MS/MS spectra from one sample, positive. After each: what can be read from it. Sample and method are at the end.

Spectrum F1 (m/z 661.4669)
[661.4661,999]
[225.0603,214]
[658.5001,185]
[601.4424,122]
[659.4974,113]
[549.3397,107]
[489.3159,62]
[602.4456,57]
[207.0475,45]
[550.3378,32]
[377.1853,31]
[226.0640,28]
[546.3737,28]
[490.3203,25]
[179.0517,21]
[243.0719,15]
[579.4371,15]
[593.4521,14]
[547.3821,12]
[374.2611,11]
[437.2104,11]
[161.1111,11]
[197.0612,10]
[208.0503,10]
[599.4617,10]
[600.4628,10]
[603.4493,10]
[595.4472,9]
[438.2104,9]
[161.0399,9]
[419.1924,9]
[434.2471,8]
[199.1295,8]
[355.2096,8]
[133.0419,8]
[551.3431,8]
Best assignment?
Tentative composition C37H66NaO8+. Eluted at 612 s.

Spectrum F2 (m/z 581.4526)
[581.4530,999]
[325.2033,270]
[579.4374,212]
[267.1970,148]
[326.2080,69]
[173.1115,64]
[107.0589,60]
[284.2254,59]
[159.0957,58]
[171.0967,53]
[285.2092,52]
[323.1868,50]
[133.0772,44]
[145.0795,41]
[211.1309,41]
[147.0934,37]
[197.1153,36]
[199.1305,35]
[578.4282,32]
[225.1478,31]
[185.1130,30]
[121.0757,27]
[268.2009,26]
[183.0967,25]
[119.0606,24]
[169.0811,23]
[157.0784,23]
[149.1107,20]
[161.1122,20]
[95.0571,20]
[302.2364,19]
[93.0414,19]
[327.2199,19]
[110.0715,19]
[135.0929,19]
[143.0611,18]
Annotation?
Fragments with one fitting formula: 119.0606 C7H7N2+, 110.0715 C5H8N3+. Eluted at 603 s.

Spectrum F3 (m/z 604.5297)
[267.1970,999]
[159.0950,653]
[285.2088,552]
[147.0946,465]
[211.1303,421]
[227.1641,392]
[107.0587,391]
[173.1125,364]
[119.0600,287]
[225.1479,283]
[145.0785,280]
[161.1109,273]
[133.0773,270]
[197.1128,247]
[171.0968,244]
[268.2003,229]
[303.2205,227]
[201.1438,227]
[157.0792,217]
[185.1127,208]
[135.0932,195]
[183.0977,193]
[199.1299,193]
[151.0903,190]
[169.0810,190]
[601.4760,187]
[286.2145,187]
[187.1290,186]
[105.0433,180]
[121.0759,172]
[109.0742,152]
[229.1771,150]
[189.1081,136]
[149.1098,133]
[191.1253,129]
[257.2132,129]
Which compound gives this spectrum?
Fragments with one fitting formula: 119.0600 C7H7N2+. Eluted at 608 s.

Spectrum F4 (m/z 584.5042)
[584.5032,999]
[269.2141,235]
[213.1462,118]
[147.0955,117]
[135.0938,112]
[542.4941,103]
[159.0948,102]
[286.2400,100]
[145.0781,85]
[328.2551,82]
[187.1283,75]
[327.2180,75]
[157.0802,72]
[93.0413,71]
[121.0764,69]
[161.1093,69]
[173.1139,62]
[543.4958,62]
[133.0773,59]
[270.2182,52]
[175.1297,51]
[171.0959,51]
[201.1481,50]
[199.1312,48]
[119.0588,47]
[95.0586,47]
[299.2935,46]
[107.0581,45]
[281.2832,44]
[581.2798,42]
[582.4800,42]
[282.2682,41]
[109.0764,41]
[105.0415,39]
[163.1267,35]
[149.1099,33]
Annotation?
Fragments with one fitting formula: 109.0764 C6H9N2+. Eluted at 677 s.

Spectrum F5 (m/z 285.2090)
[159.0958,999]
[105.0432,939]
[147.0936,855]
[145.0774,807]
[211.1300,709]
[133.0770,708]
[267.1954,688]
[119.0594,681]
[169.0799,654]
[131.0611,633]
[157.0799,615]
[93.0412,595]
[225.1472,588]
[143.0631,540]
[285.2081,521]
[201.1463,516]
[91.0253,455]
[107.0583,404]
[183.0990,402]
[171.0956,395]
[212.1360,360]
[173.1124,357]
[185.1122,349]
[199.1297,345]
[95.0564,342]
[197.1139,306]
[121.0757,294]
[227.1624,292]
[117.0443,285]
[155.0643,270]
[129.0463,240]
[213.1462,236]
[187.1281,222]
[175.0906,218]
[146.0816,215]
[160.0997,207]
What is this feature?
Fragments with one fitting formula: 117.0443 C7H5N2+. Eluted at 605 s.

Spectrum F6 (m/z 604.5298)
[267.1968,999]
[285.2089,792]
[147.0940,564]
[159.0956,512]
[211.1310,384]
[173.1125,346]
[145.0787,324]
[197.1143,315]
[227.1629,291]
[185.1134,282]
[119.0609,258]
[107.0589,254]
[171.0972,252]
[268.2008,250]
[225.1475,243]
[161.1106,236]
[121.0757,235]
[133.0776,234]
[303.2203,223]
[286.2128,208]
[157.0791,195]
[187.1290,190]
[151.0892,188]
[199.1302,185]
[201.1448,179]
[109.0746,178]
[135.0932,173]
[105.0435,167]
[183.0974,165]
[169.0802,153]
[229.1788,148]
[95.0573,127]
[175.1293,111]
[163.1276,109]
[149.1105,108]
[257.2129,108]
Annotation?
Fragments with one fitting formula: 119.0609 C7H7N2+. Eluted at 607 s.

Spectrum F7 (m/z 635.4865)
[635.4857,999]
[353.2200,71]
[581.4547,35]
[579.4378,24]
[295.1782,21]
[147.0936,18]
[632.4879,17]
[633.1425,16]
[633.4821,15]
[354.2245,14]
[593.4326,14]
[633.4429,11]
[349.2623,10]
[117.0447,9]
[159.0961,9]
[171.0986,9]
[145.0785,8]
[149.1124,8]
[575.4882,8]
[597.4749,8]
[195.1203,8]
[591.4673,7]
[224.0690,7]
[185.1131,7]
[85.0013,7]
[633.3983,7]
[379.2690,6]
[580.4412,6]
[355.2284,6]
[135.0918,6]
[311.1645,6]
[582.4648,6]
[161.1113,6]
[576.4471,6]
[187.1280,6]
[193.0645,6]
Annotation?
Neutral losses: 3 H2O to 581.4547. Fragments with one fitting formula: 135.0918 C8H11N2+, 117.0447 C7H5N2+. Eluted at 620 s.

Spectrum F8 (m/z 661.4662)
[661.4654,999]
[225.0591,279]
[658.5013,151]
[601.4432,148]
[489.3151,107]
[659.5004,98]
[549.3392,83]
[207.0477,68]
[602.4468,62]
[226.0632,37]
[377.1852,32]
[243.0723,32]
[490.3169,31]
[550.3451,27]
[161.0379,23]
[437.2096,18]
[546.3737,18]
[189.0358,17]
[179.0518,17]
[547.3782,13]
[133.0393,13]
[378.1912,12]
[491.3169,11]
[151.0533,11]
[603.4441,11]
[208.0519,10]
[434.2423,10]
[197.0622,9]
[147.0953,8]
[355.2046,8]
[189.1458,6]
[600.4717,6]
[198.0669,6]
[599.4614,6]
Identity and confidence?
Neutral losses: C2H4O2 to 601.4432. Tentative composition C37H66NaO8+. Eluted at 613 s.

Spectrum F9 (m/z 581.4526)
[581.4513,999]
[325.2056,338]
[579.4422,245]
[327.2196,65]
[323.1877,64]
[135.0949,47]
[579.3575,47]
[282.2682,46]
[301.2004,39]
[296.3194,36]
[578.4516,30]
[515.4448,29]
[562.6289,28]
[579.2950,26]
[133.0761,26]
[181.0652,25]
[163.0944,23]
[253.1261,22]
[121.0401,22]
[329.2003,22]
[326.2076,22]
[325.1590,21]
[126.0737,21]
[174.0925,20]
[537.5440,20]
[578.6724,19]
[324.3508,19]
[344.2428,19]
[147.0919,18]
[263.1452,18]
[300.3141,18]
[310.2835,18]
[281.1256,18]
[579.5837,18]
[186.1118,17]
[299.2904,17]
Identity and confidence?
Not annotated. Eluted at 638 s.

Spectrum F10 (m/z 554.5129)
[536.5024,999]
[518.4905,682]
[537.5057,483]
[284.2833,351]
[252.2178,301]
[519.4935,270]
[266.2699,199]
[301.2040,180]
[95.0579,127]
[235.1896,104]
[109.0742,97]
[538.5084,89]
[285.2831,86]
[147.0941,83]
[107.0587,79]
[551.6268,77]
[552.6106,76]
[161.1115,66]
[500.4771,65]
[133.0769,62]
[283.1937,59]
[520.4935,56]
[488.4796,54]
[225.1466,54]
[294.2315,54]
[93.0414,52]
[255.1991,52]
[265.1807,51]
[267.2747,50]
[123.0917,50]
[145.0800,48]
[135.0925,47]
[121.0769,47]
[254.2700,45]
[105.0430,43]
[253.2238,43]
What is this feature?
Neutral losses: H2O to 536.5024, 2 H2O to 518.4905. Eluted at 611 s.

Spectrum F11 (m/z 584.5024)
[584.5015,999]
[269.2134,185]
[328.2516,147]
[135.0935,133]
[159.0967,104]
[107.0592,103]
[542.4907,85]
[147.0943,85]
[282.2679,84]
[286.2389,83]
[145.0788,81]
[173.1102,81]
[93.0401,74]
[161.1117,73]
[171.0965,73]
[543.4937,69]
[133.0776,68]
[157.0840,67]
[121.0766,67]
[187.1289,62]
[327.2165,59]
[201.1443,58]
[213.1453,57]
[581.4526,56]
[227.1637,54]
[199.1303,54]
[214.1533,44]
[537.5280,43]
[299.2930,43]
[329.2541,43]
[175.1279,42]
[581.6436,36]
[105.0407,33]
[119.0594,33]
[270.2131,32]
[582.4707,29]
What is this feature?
Neutral losses: C2H2O to 542.4907. Eluted at 678 s.

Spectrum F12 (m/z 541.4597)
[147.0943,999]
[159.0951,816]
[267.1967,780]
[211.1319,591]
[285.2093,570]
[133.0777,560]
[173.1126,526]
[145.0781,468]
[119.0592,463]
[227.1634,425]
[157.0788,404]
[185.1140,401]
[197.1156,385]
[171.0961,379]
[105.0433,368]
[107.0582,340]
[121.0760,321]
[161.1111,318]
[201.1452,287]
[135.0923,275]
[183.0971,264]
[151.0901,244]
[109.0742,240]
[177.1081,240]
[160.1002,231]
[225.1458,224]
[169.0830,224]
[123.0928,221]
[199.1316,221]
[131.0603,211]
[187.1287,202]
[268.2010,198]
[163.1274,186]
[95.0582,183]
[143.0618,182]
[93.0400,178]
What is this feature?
Not annotated. Eluted at 608 s.

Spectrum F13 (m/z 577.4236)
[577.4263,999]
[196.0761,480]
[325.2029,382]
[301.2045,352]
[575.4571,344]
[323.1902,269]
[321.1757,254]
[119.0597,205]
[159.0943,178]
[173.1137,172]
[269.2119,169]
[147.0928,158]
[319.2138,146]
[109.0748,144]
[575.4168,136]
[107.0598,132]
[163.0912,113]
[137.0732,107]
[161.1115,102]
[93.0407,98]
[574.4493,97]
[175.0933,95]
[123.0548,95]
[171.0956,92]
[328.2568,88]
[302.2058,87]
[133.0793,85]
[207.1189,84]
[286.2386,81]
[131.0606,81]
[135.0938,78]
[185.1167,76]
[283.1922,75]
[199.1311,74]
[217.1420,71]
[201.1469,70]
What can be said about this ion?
Fragments with one fitting formula: 123.0548 C6H7N2O+. Eluted at 618 s.

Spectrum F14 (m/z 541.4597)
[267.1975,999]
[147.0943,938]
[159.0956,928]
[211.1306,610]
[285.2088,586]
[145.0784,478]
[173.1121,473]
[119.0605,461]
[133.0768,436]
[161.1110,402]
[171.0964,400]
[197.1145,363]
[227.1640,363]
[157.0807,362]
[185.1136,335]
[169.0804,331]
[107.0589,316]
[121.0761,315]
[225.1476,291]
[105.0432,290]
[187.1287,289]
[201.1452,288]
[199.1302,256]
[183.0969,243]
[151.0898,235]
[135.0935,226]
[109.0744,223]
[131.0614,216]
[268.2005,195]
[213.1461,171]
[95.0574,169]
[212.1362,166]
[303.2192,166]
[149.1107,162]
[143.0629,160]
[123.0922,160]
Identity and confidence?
Fragments with one fitting formula: 123.0922 C7H11N2+, 119.0605 C7H7N2+. Eluted at 605 s.

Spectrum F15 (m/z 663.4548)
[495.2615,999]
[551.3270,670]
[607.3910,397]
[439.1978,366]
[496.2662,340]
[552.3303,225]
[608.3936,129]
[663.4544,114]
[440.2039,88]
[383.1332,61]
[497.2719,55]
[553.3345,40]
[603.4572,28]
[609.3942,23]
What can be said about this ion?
Neutral losses: C4H8 to 607.3910. The ion is C42H64O4P+. A better scan would help confirm this. Eluted at 662 s.

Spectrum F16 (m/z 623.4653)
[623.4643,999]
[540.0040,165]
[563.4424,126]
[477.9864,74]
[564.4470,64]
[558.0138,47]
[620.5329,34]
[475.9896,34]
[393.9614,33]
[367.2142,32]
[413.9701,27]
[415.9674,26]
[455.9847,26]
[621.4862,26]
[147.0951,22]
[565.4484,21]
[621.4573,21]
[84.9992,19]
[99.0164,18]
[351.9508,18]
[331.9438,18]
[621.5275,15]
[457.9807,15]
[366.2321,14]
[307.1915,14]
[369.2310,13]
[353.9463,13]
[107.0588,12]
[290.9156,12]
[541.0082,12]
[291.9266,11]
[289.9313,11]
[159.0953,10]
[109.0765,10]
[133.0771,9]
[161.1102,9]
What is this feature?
Neutral losses: C2H4O2 to 563.4424. Fragments with one fitting formula: 109.0765 C6H9N2+. Eluted at 626 s.

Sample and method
Source: Sarcophyton trocheliophorum
Acquired on: maXis
Latitude and longitude as deposited: 7.08 N, 134.26 E
Method: C18 reverse phase, ESI positive, maXis
Extract: dichloromethane-methanol (1:1)
Material: soft coral crude extract
Setting: Turtle Cove
Project: Sarcophyton coral samples from Palau
Accession: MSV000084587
